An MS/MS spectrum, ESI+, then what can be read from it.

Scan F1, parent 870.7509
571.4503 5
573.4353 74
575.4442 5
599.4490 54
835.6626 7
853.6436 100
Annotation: Composition C55H100NO6+; not identified further. This scan alone may not settle the call. tR 26.5 min.

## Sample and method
Organism or sample type: Homo sapiens
Mass spectrometer: LTQ Velos ETD
Method: LC-MS/MS lipidomics positive mode
Clinical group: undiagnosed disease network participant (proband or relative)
Material: blood plasma
Dataset: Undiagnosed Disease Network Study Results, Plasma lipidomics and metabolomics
